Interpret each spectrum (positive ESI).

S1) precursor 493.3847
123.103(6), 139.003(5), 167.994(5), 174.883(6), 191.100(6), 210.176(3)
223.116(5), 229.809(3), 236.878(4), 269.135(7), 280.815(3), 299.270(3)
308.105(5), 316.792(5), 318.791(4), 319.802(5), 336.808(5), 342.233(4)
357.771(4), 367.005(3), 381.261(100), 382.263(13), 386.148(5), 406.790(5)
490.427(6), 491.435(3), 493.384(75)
Likely formula C28H54O5 ([M+Na]+, ion C28H54NaO5+). A better scan would help confirm this. (p = 0.78). RT 9.5 min.
Ranked candidates for C28H54O5 [M+Na]+: 2-ethylhexyl 6-[6-(2-ethylhexoxy)-6-oxohexoxy]hexanoate, CCCCC(CC)COC(=O)CCCCCOCCCCCC(=O)OCC(CC)CCCC 17%; not listed 83%
Assigned peaks: 269.135: C12H22NaO5+; 381.261: C20H38NaO5+; 493.384: C28H54NaO5+ (precursor)

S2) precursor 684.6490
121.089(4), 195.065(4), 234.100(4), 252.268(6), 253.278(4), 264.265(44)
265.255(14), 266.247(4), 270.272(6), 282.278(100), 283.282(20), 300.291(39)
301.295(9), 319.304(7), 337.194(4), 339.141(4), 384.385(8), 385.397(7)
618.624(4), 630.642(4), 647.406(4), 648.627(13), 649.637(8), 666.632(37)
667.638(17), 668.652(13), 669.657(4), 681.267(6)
Tentatively the lipid Cer 42:0;O4 (C42H85NO5, [M+H]+). (p = 0.51). RT 9.4 min.
Assigned peaks: 252.268: C17H34N+; 266.247: C17H32NO+; 282.278: C18H36NO+; 300.291: C18H38NO2+; 384.385: C24H50NO2+; 648.627: C42H82NO3+ (2 H2O lost)

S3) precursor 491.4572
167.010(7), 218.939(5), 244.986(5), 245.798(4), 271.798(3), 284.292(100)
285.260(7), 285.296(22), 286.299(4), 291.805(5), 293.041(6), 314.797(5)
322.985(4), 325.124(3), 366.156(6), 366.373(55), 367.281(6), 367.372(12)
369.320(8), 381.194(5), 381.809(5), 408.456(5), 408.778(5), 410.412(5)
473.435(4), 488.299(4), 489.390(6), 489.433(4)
Ranked ion formulas (unconfirmed): C31H59N2O2+, score 0.13. RT 9.7 min.

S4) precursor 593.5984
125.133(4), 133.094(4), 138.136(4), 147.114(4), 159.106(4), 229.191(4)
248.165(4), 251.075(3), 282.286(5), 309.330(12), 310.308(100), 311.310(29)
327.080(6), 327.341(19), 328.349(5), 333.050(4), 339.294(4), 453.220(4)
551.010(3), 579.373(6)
Ion formula probably C38H77N2O2+. A better scan would help confirm this. (p = 0.82). RT 9.6 min.
Ranked candidates for C38H76N2O2 [M+H]+: CCCCCCCCCCCCCCCCCC(=O)NCCNC(=O)CCCCCCCCCCCCCCCCC 31%; CC(C)CCCCCCCCCCCCCCC(=O)NCCNC(=O)CCCCCCCCCCCCCCC(C)C 5%; not listed 64%
Assigned peaks: 125.133: C9H17+; 229.191: C12H25N2O2+; 310.308: C20H40NO+

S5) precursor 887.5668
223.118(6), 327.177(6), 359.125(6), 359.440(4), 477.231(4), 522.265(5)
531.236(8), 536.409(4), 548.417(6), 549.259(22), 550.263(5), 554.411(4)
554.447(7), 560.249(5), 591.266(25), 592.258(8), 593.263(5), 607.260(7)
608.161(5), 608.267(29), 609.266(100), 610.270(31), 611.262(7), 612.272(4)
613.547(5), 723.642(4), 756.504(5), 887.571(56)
Ion formula probably C55H75N4O6+. (p = 0.58). RT 9.7 min.
Ranked candidates for C55H74N4O6 [M+H]+: Bacteriochlorophyll B, CC=C1c2cc3[nH]c4c(c3C)C(=O)C(C(=O)OC)c4c3nc(cc4[nH]c(cc(n2)C1C)c(C(C)=O)c4C)C(C)C3CCC(=O)OCC=C(C)CCCC(C)CCCC(C)CCCC(C)C 15%; C=Cc1c2[nH]c(c1C)C=C1NC(=C3c4[nH]c(c(C)c4C(=O)C3C(=O)OC)C=c3[nH]c(c(C=O)c3CC)=C2)C(CCC(=O)OCC=C(C)CCCC(C)CCCC(C)CCCC(C)C)C1C 4%; not listed 81%
Assigned peaks: 327.177: C17H27O6+; 531.236: C33H31N4O3+; 549.259: C36H37O5+; 560.249: C35H34N3O4+; 593.263: C36H37N2O6+; 609.266: C35H37N4O6+; 613.547: C43H69N2+; 756.504: C50H66N3O3+; 887.571: C55H75N4O6+ (precursor)

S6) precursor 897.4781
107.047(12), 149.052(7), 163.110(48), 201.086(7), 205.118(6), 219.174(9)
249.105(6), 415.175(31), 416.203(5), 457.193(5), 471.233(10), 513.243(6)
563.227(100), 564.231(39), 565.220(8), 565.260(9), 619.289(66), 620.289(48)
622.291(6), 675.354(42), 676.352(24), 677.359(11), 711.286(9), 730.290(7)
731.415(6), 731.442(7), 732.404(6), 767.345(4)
Ion formula probably C53H69O12+. (p = 0.57). RT 9.8 min.
Ranked candidates for C53H68O12 [M+H]+: CC(C)(C)c1cc(CCC(=O)OCC(COC(=O)CCc2ccc(O)cc2)(COC(=O)CCc2ccc(O)cc2)COC(=O)CCc2cc(C(C)(C)C)c(O)c(C(C)(C)C)c2)ccc1O (in silico) 14%; not listed 86%
Assigned peaks: 219.174: C15H23O+; 415.175: C23H27O7+; 457.193: C36H25+; 513.243: C36H33O3+; 563.227: C32H35O9+; 565.220: C35H33O7+; 619.289: C36H43O9+; 675.354: C40H51O9+; 731.415: C44H59O9+; 731.442: C52H59O3+; 767.345: C45H51O11+

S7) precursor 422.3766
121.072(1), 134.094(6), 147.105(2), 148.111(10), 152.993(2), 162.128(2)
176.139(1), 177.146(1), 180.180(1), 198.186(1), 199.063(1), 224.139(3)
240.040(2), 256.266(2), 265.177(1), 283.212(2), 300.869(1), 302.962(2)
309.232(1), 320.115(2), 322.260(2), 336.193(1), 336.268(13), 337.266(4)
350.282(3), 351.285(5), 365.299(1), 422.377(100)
Ion formula probably C30H48N+. RT 9.6 min.

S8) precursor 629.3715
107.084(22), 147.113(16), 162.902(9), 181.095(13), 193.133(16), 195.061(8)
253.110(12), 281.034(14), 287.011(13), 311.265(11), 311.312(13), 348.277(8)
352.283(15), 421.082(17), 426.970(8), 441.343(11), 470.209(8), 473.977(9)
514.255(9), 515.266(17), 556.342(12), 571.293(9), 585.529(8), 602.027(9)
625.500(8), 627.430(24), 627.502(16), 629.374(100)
Ion formula probably C38H55NaO4P+. This ion alone may not settle the call. RT 9.7 min.

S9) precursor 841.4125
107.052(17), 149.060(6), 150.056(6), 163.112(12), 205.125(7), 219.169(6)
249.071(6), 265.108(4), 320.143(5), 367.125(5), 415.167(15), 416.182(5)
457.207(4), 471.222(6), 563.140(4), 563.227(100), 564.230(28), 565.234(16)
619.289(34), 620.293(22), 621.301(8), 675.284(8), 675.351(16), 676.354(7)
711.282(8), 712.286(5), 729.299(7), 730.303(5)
Tentatively CC(C)(C)c1cc(CCC(=O)OCC(COC(=O)CCc2ccc(O)cc2)(COC(=O)CCc2ccc(O)cc2)COC(=O)CCc2ccc(O)cc2)cc(C(C)(C)C)c1O (C49H60O12, [M+H]+). Class: Carboxylic acids and derivatives. A better scan would help confirm this. (p = 0.59). RT 9.8 min.
Ranked candidates for C49H60O12 [M+H]+: CC(C)(C)c1cc(CCC(=O)OCC(COC(=O)CCc2ccc(O)cc2)(COC(=O)CCc2ccc(O)cc2)COC(=O)CCc2ccc(O)cc2)cc(C(C)(C)C)c1O 59%; not listed 41%
Assigned peaks: 149.060: C9H9O2+; 163.112: C11H15O+; 265.108: C14H17O5+; 367.125: C14H23O11+; 415.167: C30H23O2+; 457.207: C22H33O10+; 471.222: C23H35O10+; 563.227: C32H35O9+; 619.289: C36H43O9+; 621.301: C36H45O9+; 675.284: C38H43O11+; 711.282: C41H43O11+

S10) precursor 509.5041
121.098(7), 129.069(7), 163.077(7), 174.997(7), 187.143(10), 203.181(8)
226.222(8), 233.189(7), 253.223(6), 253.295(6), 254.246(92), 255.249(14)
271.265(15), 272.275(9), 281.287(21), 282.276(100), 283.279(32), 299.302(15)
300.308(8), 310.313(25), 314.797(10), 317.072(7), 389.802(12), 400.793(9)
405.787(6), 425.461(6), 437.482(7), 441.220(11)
Likely formula C32H64N2O2 ([M+H]+, ion C32H65N2O2+). A better scan would help confirm this. (p = 0.89). RT 9.7 min.
Ranked candidates for C32H64N2O2 [M+H]+: N-[2-(tetradecanoylamino)ethyl]hexadecanamide, CCCCCCCCCCCCCCCC(=O)NCCNC(=O)CCCCCCCCCCCCC 45%; not listed 55%
Assigned peaks: 129.069: C10H9+; 187.143: C9H19N2O2+; 233.189: C16H25O+; 254.246: C16H32NO+; 282.276: C18H36NO+; 437.482: C29H61N2+ (C3H4O2 lost)

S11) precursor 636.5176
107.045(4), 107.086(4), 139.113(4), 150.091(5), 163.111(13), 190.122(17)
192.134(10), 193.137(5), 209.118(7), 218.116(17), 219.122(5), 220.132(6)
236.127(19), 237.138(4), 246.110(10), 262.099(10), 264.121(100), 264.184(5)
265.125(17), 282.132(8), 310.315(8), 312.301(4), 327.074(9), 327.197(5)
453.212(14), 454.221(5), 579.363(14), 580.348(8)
Ranked ion formulas (unconfirmed): C38H70NO6+, score 0.36. RT 9.6 min.

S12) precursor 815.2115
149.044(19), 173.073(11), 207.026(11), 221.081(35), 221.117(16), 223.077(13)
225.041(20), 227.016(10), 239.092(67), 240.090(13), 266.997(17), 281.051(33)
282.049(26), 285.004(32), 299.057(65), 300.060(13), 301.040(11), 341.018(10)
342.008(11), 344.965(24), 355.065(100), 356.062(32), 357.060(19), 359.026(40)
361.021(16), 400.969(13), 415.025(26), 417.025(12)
Reads as siloxane background ion. A better scan would help confirm this. (p = 0.93). RT 9.5 min.

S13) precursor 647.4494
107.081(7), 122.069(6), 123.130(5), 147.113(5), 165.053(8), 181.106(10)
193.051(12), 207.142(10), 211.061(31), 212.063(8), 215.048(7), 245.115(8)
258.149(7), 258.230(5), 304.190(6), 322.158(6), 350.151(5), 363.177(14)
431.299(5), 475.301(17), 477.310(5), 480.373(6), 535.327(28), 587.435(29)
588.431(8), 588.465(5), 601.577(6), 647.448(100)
Likely formula C36H64O8 ([M+Na]+, ion C36H64NaO8+). A better scan would help confirm this. (p = 0.80). RT 9.4 min.
Assigned peaks: 165.053: C7H10NaO3+; 181.106: C7H17O5+; 193.051: C10H9O4+; 211.061: C10H11O5+; 363.177: C18H28NaO6+; 475.301: C26H44NaO6+; 535.327: C28H48NaO8+; 647.448: C36H64NaO8+ (precursor)

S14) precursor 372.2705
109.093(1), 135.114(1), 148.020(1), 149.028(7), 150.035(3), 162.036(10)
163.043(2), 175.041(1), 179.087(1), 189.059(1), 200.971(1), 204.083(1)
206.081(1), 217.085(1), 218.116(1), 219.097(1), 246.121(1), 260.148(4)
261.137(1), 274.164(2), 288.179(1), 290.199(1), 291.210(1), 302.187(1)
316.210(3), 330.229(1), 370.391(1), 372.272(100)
Ion formula probably C24H38NS+. (p = 0.60). RT 9.4 min.
Ranked candidates for C24H37NS [M+H]+: 2-[(Z)-heptadec-8-enyl]-1,3-benzothiazole, CCCCCCCCC=CCCCCCCCc1nc2ccccc2s1 38%; not listed 62%
Assigned peaks: 162.036: C9H8NS+; 179.087: C11H15S+; 204.083: C12H14NS+; 260.148: C16H22NS+; 274.164: C17H24NS+ (C7H14 lost); 288.179: C18H26NS+ (C6H12 lost); 316.210: C20H30NS+ (C4H8 lost); 372.272: C24H38NS+ (precursor)

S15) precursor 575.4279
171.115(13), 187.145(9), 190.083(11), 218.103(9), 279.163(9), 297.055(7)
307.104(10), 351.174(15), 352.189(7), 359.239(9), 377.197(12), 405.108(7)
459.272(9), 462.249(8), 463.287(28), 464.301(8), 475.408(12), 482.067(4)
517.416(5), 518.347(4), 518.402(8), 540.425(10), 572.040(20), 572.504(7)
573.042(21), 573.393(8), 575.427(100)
Ion formula probably C33H60NaO6+. A better scan would help confirm this. RT 9.7 min.

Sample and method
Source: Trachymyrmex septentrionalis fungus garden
Mass spectrometer: maXis
Sample: material: fungus garden; method: C18 UHPLC, maXis Q-TOF ESI; extract: DCM:MeOH 2:1
Title: 20180213 NSF FGA metadata MassIVE
